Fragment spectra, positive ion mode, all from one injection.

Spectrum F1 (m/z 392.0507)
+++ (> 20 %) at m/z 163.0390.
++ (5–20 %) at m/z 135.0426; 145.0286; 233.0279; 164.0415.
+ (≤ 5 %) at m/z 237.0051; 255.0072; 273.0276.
Unknown. Observed at 40 s.

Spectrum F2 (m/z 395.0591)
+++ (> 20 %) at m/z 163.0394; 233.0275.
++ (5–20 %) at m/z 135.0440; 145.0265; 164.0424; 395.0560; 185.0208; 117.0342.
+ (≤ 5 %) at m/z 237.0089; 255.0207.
[M+Na]+ of C15H16O11; best candidate, uncertain: 2-O-caffeoylglucaric acid, O=C(C=Cc1ccc(O)c(O)c1)OC(C(=O)O)C(O)C(O)C(O)C(=O)O. Likely class: Organooxygen compounds. Observed at 63 s.
Peaks: 117.0342: C8H5O+ | 135.0440: C8H7O2+ | 145.0265: C7H6NaO2+ | 163.0394: C9H7O3+ | 185.0208: C9H6NaO3+ | 233.0275: C6H10NaO8+ | 395.0560: precursor
Ranked candidates for C15H16O11 [M+Na]+: 2-O-caffeoylglucaric acid, O=C(C=Cc1ccc(O)c(O)c1)OC(C(=O)O)C(O)C(O)C(O)C(=O)O: 59% | O=C(C=Cc1ccc(O)c(O)c1)OC(=O)C(O)C(O)C(O)C(O)C(=O)O: 4% | other: 37%

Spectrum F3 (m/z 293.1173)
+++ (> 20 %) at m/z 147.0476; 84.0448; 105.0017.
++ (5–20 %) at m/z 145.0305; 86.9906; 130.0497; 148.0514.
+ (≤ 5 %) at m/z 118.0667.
Likely CCCSCC(NC(=O)CCC(N)C(=O)O)C(=O)O (C11H20N2O5S, [M+H]+). Likely class: Carboxylic acids and derivatives. Observed at 80 s.
Peaks: 84.0448: C4H6NO+ | 86.9906: C3H3OS+ | 130.0497: C5H8NO3+ | 147.0476: C6H11O2S+
Ranked candidates for C11H20N2O5S [M+H]+: CCCSCC(NC(=O)CCC(N)C(=O)O)C(=O)O: 74% | other: 26%

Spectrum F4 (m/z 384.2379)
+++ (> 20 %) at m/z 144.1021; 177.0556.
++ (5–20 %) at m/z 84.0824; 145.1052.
Best ion formula, uncertain: C20H34NO6+. Observed at 169 s.
Peaks: 144.1021: C7H14NO2+ | 177.0556: C10H9O3+

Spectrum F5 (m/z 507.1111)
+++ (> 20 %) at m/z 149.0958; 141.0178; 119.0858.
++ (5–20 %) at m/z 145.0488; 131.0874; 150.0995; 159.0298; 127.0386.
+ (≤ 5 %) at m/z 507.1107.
By mass alone: 149.0958 C10H13O+, 119.0858 C9H11+. Observed at 183 s.

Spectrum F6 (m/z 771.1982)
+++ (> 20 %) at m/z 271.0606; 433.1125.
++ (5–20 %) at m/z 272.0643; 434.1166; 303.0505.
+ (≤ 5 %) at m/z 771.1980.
Likely formula C33H38O21 ([M+H]+, ion C33H39O21+). Observed at 199 s.
Peaks: 271.0606: C15H11O5+ | 303.0505: C15H11O7+ | 433.1125: C21H21O10+ | 771.1980: precursor

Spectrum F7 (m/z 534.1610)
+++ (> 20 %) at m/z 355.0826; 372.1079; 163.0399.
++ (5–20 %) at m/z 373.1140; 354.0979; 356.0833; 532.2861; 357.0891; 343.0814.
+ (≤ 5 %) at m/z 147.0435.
Likely formula C25H27NO12 ([M+H]+, ion C25H28NO12+). Observed at 213 s.
Peaks: 147.0435: C9H7O2+ | 163.0399: C9H7O3+ | 343.0814: C18H15O7+ | 354.0979: C19H16NO6+ | 355.0826: C19H15O7+ | 372.1079: C19H18NO7+

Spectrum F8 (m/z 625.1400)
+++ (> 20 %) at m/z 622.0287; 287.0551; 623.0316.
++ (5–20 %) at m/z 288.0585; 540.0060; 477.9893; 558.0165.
Likely formula C27H28O17 ([M+H]+, ion C27H29O17+). Some main peaks are unassigned, so the spectrum may be mixed. Observed at 217 s.

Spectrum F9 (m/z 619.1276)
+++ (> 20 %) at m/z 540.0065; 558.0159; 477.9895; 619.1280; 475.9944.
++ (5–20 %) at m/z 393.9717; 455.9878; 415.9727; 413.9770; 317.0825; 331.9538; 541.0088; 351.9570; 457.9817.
Likely inorganic or metal-containing ion. Observed at 221 s.

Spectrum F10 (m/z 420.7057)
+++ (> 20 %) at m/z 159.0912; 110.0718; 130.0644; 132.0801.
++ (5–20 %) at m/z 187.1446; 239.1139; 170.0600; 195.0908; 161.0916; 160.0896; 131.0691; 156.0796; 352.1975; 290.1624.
By mass alone: 161.0916 C6H13N2O3+, 159.0912 C10H11N2+. Often a marker: 159.0912 (tryptophan immonium); isomers are possible. Observed at 222 s.

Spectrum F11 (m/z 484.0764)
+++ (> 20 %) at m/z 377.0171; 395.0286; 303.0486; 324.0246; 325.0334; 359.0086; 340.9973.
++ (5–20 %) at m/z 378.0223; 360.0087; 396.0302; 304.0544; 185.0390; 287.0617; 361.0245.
Formula candidates: C13H24N3NaO11PS+, score 0.22. Observed at 230 s.

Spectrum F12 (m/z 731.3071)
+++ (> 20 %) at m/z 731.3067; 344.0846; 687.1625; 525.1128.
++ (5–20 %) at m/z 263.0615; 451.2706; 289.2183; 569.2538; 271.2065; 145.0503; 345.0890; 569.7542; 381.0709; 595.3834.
Precursor loses C6H10O5 to 569.2538. Observed at 252 s.

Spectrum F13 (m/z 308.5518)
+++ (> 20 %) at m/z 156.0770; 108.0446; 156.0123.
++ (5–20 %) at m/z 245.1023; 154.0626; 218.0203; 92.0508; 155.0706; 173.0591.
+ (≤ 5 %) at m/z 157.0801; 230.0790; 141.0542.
By mass alone: 108.0446 C6H6NO+. Observed at 263 s.

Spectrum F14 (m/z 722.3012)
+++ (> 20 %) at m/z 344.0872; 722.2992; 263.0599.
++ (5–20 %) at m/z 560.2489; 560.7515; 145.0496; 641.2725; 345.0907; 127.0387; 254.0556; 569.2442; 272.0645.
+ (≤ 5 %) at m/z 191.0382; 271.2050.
Precursor loses C6H10O5 to 560.2489. By mass alone: 145.0496 C6H9O4+, 127.0387 C6H7O3+. Observed at 284 s.

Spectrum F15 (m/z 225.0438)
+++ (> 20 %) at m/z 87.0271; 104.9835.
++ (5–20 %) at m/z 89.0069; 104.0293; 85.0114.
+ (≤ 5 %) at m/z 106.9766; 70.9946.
Best ion formula, uncertain: C8H17OS3+. Likely class: Sulfoxides. Observed at 314 s.
Peaks: 70.9946: C3H3S+ | 85.0114: C4H5S+ | 87.0271: C4H7S+ | 104.9835: C3H5S2+
Ranked candidates for C8H16OS3 [M+H]+: Foetisulfide A, CCC(C)SSCC=C[S+](C)[O-]: 43% | other: 57%

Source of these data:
Source given for the study: food metagenome
MS platform: maXis
This injection: method: C18 reverse phase UHPLC, ESI positive, Bruker maXis impact HD; material: spice_mix_indian; extract: ethanol-water (19:1); food category: food_source_plant; setting: solid material, frozen
Title: GFOP - Food - Beverage - Data set 1
Repository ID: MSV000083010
